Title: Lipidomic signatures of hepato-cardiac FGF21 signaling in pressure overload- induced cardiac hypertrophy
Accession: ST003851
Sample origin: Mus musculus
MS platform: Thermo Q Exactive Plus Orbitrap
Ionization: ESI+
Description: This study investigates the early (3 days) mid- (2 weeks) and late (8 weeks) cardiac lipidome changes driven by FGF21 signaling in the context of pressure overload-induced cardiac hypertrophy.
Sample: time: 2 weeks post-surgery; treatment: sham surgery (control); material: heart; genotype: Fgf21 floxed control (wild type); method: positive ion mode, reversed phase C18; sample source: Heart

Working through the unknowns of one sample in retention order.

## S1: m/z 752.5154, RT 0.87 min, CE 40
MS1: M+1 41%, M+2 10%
57.0707 61 C4H9+ (piece *C(C)(C)C)
87.0445 30 C4H7O2+
89.0602 100 C4H9O2+ (piece *CCOCCO)
91.0546 10 C7H7+
93.0702 6 C7H9+
119.0491 5 C8H7O+
119.0856 6 C9H11+
121.0648 23 C8H9O+
131.0701 11 C6H11O3+
133.0858 69 C6H13O3+ (piece *CCOCCOCCO)
135.0800 4 C9H11O+
147.0802 15 C10H11O+
149.0959 6 C10H13O+
150.0673 9
165.0907 9 C10H13O2+
175.0963 9 C8H15O4+
177.1119 24 C8H17O4+ (piece *CCOCCOCCOCCO)
191.1062 5 C12H15O2+
209.1169 4
221.1378 6 C10H21O5+ (piece *CCOCCOCCOCCOCCO)
233.1893 24 C16H25O+ (piece *CCOc1ccc(C(C)(C)CC(C)(C)C)cc1)
235.1324 4 C14H19O3+
255.1583 4
259.2047 5
277.2156 37 C18H29O2+ (piece *CCOCCOc1ccc(C(C)(C)CC(C)(C)C)cc1)
321.2418 11 C20H33O3+ (piece *CCOCCOCCOc1ccc(C(C)(C)CC(C)(C)C)cc1)
735.4890 7 C38H71O13+ (loss of NH3)
752.5139 9 precursor
ID: Likely CC(C)(C)CC(C)(C)c1ccc(OCCOCCOCCOCCOCCOCCOCCOCCOCCOCCOCCOCCO)cc1 (C38H70O13, [M+NH4]+). Likely class: Benzene and substituted derivatives.
Candidates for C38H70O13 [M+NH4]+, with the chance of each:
  CC(C)(C)CC(C)(C)c1ccc(OCCOCCOCCOCCOCCOCCOCCOCCOCCOCCOCCOCCO)cc1 0.73
  CCCCCCCCc1ccc(OCCOCCOCCOCCOCCOCCOCCOCCOCCOCCOCCOCCO)cc1 0.04
  not listed 0.23

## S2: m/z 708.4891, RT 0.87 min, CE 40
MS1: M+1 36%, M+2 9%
57.0707 63 C4H9+
87.0446 29 C4H7O2+
89.0602 100 C4H9O2+
91.0547 8 C7H7+
93.0703 7 C7H9+
119.0493 4 C8H7O+
119.0854 6 C9H11+
121.0649 26 C8H9O+
131.0702 12 C6H11O3+
133.0858 68 C6H13O3+
135.0802 5 C9H11O+
147.0802 16 C10H11O+
149.0961 6 C10H13O+
150.0674 10
165.0908 9 C10H13O2+
175.0964 8 C8H15O4+
177.1120 22 C8H17O4+
191.1069 4 C12H15O2+
209.1169 4 C12H17O3+
221.1381 7 C10H21O5+
233.1895 26 C16H25O+
259.2049 5 C18H27O+
277.2154 36 C18H29O2+
303.2312 4
321.2416 14 C20H33O3+
579.3358 4
691.4622 10 C36H67O12+ (loss of NH3)
708.4880 11 precursor
ID: Tentatively Octoxynol-11, CC(C)(C)CC(C)(C)c1ccc(OCCOCCOCCOCCOCCOCCOCCOCCOCCOCCOCCO)cc1 (C36H66O12, [M+NH4]+). Likely class: Benzene and substituted derivatives.
Candidates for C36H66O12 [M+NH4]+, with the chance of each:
  Octoxynol-11, CC(C)(C)CC(C)(C)c1ccc(OCCOCCOCCOCCOCCOCCOCCOCCOCCOCCOCCO)cc1 0.64
  CCCCCCCCc1ccc(OCCOCCOCCOCCOCCOCCOCCOCCOCCOCCOCCO)cc1 0.03
  not listed 0.33

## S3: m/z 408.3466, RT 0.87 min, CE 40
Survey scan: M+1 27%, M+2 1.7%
88.1126 100 C5H14N+
102.1281 2
195.1233 3
ID: Ion formula probably C25H46NO3+. A better scan would help confirm this.

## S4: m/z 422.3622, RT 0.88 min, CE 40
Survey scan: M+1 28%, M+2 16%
58.0656 3
60.0817 21 C3H10N+
67.0549 4 C5H7+
81.0704 9 C6H9+
84.0813 6 C5H10N+
85.0289 17 C4H5O2+
88.1125 10 C5H14N+
102.1280 100 C6H16N+
112.1367 3
123.1169 4
145.0488 5
202.1078 4
207.2408 3
240.8691 3
ID: The ion is C26H48NO3+. Likely class: Fatty Acyls. A better scan would help confirm this.
Candidates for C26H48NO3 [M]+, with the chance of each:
  CCC=CCC=CCC=CCCCCCCCCCOC(CC(=O)O)C[N+](C)(C)C (in silico) 0.12
  not listed 0.88

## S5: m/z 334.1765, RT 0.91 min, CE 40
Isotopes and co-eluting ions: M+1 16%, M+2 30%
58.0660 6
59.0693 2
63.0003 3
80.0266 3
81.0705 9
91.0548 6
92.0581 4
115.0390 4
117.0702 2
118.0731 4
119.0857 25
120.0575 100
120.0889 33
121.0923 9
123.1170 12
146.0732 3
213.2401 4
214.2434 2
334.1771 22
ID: Fragments with one fitting formula: 123.1170 C9H15+, 119.0857 C9H11+, 91.0548 C7H7+, 81.0705 C6H9+, 58.0660 C3H8N+. Ranked ion formulas (unconfirmed): C17H24N3O4+ (80% of fragment height).

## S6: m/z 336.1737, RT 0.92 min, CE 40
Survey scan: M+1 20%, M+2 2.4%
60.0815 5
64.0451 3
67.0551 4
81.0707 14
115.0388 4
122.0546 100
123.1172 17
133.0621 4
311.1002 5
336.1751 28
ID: Fragments with one fitting formula: 123.1172 C9H15+, 81.0707 C6H9+, 60.0815 C3H10N+.

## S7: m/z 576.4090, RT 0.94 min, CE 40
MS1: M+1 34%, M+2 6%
57.0708 76 C4H9+
87.0445 16 C4H7O2+
89.0602 100 C4H9O2+
91.0547 8 C7H7+
93.0704 9 C7H9+
119.0495 5 C8H7O+
119.0857 4 C9H11+
121.0650 38 C8H9O+
131.0706 6 C6H11O3+
133.0858 68 C6H13O3+
135.0808 5 C9H11O+
147.0802 14 C10H11O+
149.0963 6 C10H13O+
150.0671 10
165.0906 16 C10H13O2+
175.0970 4 C8H15O4+
177.1122 21 C8H17O4+
191.1065 4
209.1169 9 C12H17O3+
211.1331 4
221.1386 6 C10H21O5+
233.1895 29 C16H25O+
277.2159 43 C18H29O2+
321.2422 16
359.2073 4 C18H31O7+
447.2574 29
559.3824 39
576.4096 15 precursor
ID: Tentatively Anapoe-X-114, CC(C)(C)CC(C)(C)c1ccc(OCCOCCOCCOCCOCCOCCOCCOCCO)cc1 (C30H54O9, [M+NH4]+).
Candidates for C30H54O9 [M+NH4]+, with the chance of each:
  Anapoe-X-114, CC(C)(C)CC(C)(C)c1ccc(OCCOCCOCCOCCOCCOCCOCCOCCO)cc1 0.54
  CCCCCCCCc1ccc(OCCOCCOCCOCCOCCOCCOCCOCCO)cc1 0.11
  not listed 0.35

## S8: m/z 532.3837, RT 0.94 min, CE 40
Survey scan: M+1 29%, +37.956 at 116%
57.0708 75 C4H9+ (piece *C(C)(C)C)
87.0446 13 C4H7O2+
89.0602 100
91.0547 9 C7H7+
93.0703 12 C7H9+
103.0547 4
119.0493 4 C8H7O+
119.0856 7 C9H11+
121.0649 49 C8H9O+
133.0858 63
134.1174 6
135.0805 4
147.0801 16 C10H11O+
149.0963 6 C10H13O+
150.0672 8
165.0909 23 C10H13O2+
177.1121 25
177.1272 4 C12H17O+
209.1170 13 C12H17O3+
221.1381 5
233.1895 28 C16H25O+ (piece *CCOc1ccc(C(C)(C)CC(C)(C)C)cc1)
277.2155 37 C18H29O2+ (piece *CCOCCOc1ccc(C(C)(C)CC(C)(C)C)cc1)
315.1804 7 C16H27O6+
321.2416 17
359.2050 5
403.2317 60 C20H35O8+ (piece *c1ccc(OCCOCCOCCOCCOCCOCCOCCO)cc1)
515.3564 61 C28H51O8+ (loss of NH3)
532.3824 15 precursor
ID: Likely CC(C)(C)CC(C)(C)c1ccc(OCCOCCOCCOCCOCCOCCOCCO)cc1 (C28H50O8, [M+NH4]+).
Candidates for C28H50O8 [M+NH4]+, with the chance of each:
  CC(C)(C)CC(C)(C)c1ccc(OCCOCCOCCOCCOCCOCCOCCO)cc1 0.75
  not listed 0.25

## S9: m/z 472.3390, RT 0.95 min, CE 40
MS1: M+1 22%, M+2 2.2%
74.0971 100 C4H12N+
85.0288 3
299.1598 3
399.2485 2
472.3407 4 precursor
ID: Ion formula probably C29H46NO4+. A better scan would help confirm this.

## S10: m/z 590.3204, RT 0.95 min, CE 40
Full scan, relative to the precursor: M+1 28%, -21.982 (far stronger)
53.0394 4 C4H5+
55.0552 5 C4H7+
56.0504 3
57.0343 4 C3H5O+
67.0551 21 C5H7+
71.0735 11
79.0549 23 C6H7+
81.0705 14 C6H9+
86.0970 62 C5H12N+
88.1122 3
89.0602 4
91.0547 27 C7H7+
93.0702 17 C7H9+
95.0489 3
95.0860 8 C7H11+
104.1074 15 C5H14NO+
105.0702 11 C8H9+
107.0857 5 C8H11+
117.0699 6 C9H9+
119.0858 8 C9H11+
131.0855 7 C10H11+
133.1020 3
146.9816 62 C2H5NaO4P+
385.2740 9
407.2550 25
531.2462 100
540.1979 3
590.3218 34 precursor
ID: The ion is C30H50NNaO7P+.

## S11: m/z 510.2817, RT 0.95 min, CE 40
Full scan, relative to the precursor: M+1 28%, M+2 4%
55.0551 12 C4H7+
57.0344 4
57.0707 6 C4H9+
60.0452 14 C2H6NO+
67.0550 10 C5H7+
68.9261 4
69.0706 20 C5H9+
70.0295 2
79.0549 3
81.0704 12 C6H9+
83.0860 13 C6H11+
88.0398 59 C3H6NO2+
93.0702 6 C7H9+
95.0861 15 C7H11+
97.1016 7 C7H13+
98.9845 31 H4O4P+
106.0501 28 C3H8NO3+
107.0860 4 C8H11+
109.1014 5 C8H13+
121.1013 6 C9H13+
135.1166 4 C10H15+
155.0100 24 C3H8O5P+
173.0214 5 C3H10O6P+
251.2363 16 C17H31O+
260.0523 2
325.2729 100 C20H37O3+
338.2689 10 C20H36NO3+
405.2395 8 C20H38O6P+
ID: Probably LPS 17:1, C23H44NO9P, as [M+H]+.

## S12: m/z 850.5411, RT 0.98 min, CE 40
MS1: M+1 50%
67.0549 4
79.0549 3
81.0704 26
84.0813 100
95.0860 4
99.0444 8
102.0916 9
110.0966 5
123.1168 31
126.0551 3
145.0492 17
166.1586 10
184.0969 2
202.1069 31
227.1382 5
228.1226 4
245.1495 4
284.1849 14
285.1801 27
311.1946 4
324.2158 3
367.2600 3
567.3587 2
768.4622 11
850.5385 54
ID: Fragments with one fitting formula: 123.1168 C9H15+, 110.0966 C7H12N+, 84.0813 C5H10N+, 81.0704 C6H9+. Often a marker: 84.0813 (lysine or pipecolate immonium); isomers are possible.

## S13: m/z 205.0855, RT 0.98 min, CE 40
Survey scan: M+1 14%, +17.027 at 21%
57.0707 6 C4H9+ (piece *CCCC)
65.0393 4
121.0285 11 C7H5O2+ (piece *c1ccccc1C(=O)O)
149.0231 100 C8H5O3+ (piece *C(=O)c1ccccc1C(=O)O)
ID: Likely Monobutyl phthalate, CCCCOC(=O)c1ccccc1C(=O)O (C12H14O4, [M+H-H2O]+). Likely class: Benzene and substituted derivatives.
Candidates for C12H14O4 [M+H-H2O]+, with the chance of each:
  Monobutyl phthalate, CCCCOC(=O)c1ccccc1C(=O)O 0.82
  not listed 0.18

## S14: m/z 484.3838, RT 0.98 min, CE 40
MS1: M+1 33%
57.0708 27 C4H9+
70.0573 6
71.0862 23 C5H11+
85.1017 21 C6H13+
88.1126 8
89.0602 100 C4H9O2+
102.1279 18
112.9017 5
133.0858 50 C6H13O3+
173.1324 12 C13H17+
177.1118 18 C8H17O4+
205.7933 5
327.1995 26
334.9675 5
447.1308 6
467.3527 19
ID: C24H54NO8+; most likely C24H50O8 as [M+NH4]+. No structure assigned.
Candidates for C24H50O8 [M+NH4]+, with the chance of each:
  CCCCCCCCCCOCCOCCOCCOCCOCCOCCOCCO 0.17
  CCCCCCCCC(C)OCCOCCOCCOCCOCCOCCOCCO (in silico) 0.03
  not listed 0.80

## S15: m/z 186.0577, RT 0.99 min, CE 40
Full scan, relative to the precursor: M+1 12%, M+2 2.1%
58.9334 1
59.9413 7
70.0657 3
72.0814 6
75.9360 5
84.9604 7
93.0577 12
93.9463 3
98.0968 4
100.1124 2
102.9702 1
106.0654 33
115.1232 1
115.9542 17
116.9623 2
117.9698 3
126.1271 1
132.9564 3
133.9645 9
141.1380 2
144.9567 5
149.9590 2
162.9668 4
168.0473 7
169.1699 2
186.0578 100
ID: Mass differences fit H2O to 168.0473. Fragments with one fitting formula: 106.0654 C7H8N+, 98.0968 C6H12N+, 72.0814 C4H10N+, 70.0657 C4H8N+.
